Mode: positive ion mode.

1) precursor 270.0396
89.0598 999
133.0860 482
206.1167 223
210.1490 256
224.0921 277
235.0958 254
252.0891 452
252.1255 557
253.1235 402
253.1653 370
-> Small ions: 133.0860 C6H13O3+, 89.0598 C4H9O2+. Commonly read as 133.0860 (polyethylene glycol unit), 89.0598 (polyethylene glycol unit), though other structures fit. Eluted at 3.0 min.

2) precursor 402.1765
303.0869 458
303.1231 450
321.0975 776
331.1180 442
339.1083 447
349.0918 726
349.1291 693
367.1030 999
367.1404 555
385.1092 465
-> C18H28NO9+; most likely C18H24O9 as [M+NH4]+. No structure assigned. (p = 0.98). Eluted at 2.8 min.
Peaks: 367.1404: C18H23O8+ (loss of H2O + NH3) | 349.1291: C18H21O7+ (loss of 2 H2O + NH3) | 339.1083: C16H19O8+ (loss of C2H9NO) | 331.1180: C18H19O6+ (loss of H9NO3) | 321.0975: C16H17O7+ (loss of C2H11NO2) | 303.1231: C17H19O5+ (loss of CH9NO4) | 303.0869: C16H15O6+ (loss of C2H13NO3)

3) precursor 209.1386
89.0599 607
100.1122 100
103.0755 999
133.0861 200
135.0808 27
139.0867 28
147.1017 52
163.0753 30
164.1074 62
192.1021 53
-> Likely COCCOCCOCCOCCO (C9H20O5, [M+H]+). Class: Organooxygen compounds. (p = 0.81). Eluted at 2.9 min.
Peaks: 147.1017: C7H15O3+ (loss of C2H6O2) | 133.0861: C6H13O3+ (loss of C3H8O2) | 103.0755: C5H11O2+ (loss of C4H10O3) | 89.0599: C4H9O2+ (loss of C5H12O3)
Chance of each structure for C9H20O5 [M+H]+: COCCOCCOCCOCCO 0.81 | not listed 0.19

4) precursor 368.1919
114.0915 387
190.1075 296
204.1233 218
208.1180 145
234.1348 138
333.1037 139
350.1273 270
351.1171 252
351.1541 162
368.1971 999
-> Small ions: 114.0915 C6H12NO+. Eluted at 2.7 min.

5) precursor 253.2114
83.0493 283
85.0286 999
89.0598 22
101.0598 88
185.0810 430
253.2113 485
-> Unassigned. Eluted at 2.9 min.

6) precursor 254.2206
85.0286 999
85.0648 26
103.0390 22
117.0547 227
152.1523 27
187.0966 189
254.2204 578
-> Unknown. Eluted at 3.0 min.

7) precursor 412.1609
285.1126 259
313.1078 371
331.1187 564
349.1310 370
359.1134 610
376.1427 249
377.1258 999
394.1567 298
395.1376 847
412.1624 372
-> C19H26NO9+; most likely C19H22O9 as [M+NH4]+. No structure assigned. (p = 0.95). Eluted at 3.2 min.
Peaks: 412.1624: C19H26NO9+ (precursor) | 359.1134: C19H19O7+ (loss of 2 H2O + NH3) | 331.1187: C18H19O6+ (loss of CH7NO3) | 313.1078: C18H17O5+ (loss of CH9NO4) | 285.1126: C17H17O4+ (loss of C2H9NO5)

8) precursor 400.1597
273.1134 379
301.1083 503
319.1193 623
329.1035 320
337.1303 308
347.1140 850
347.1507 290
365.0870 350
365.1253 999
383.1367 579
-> C18H26NO9+; most likely C18H22O9 as [M+NH4]+. No structure assigned. (p = 0.99). Eluted at 3.2 min.
Peaks: 347.1140: C18H19O7+ (loss of 2 H2O + NH3) | 329.1035: C18H17O6+ (loss of H9NO3) | 301.1083: C17H17O5+ (loss of CH9NO4) | 273.1134: C16H17O4+ (loss of C2H9NO5)

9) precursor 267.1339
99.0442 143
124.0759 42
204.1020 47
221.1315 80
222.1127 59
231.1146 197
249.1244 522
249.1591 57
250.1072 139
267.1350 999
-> C13H19N2O4+; most likely C13H18N2O4 as [M+H]+. No structure assigned. (p = 0.77). Eluted at 2.9 min.
Peaks: 267.1350: C13H19N2O4+ (precursor) | 250.1072: C13H16NO4+ (loss of NH3) | 249.1244: C13H17N2O3+ (loss of H2O) | 222.1127: C12H16NO3+ (loss of CH3NO) | 204.1020: C12H14NO2+ (loss of CH5NO2) | 124.0759: C7H10NO+ (loss of C6H9NO3) | 99.0442: C5H7O2+ (loss of C8H12N2O2)

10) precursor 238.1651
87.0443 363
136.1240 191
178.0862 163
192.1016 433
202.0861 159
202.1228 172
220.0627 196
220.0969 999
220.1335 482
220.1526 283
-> Tentative composition C10H24NO5+. Another ion of the same compound would help confirm this. Eluted at 2.7 min.

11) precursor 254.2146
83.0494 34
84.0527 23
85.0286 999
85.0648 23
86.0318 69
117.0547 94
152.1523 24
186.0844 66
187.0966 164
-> No confident match or formula. Eluted at 2.9 min.

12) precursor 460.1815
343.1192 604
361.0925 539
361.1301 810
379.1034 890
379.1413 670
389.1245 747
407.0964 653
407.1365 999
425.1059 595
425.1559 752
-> C20H30NO11+; most likely C20H26O11 as [M+NH4]+. No structure assigned. Eluted at 3.2 min.

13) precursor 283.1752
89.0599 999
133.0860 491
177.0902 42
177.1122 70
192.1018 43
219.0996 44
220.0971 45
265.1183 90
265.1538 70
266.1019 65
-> Likely Hexaethylene glycol, OCCOCCOCCOCCOCCOCCO (C12H26O7, [M+H]+). (p = 0.81). Eluted at 3.0 min.
Peaks: 177.1122: C8H17O4+ (loss of C4H10O3) | 133.0860: C6H13O3+ (loss of C6H14O4) | 89.0599: C4H9O2+ (loss of C8H18O5)
Chance of each structure for C12H26O7 [M+H]+: Hexaethylene glycol, OCCOCCOCCOCCOCCOCCO 0.81 | not listed 0.19

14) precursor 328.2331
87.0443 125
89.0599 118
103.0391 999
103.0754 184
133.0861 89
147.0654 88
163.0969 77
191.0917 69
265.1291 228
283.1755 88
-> C14H34NO7+; most likely C14H30O7 as [M+NH4]+. No structure assigned. Class: Organooxygen compounds. (p = 0.90). Eluted at 3.0 min.
Peaks: 283.1755: C12H27O7+ (loss of C2H7N) | 163.0969: C7H15O4+ (loss of C7H19NO3) | 147.0654: C6H11O4+ (loss of C8H23NO3) | 133.0861: C6H13O3+ (loss of C8H21NO4) | 103.0754: C5H11O2+ | 103.0391: C4H7O3+ | 89.0599: C4H9O2+ | 87.0443: C4H7O2+

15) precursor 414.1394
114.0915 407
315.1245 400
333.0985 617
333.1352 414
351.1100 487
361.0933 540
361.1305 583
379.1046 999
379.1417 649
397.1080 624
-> The ion is C18H24NO10+. Eluted at 2.8 min.

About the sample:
Source given for the study: environmental samples
MS platform: Q Exactive
Study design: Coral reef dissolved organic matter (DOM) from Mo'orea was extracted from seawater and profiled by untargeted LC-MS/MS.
Method: Q Exactive LC-MS/MS, PPL extract
Material: seawater DOM (PPL extract)
Setting: coral reef, Mo'orea
Data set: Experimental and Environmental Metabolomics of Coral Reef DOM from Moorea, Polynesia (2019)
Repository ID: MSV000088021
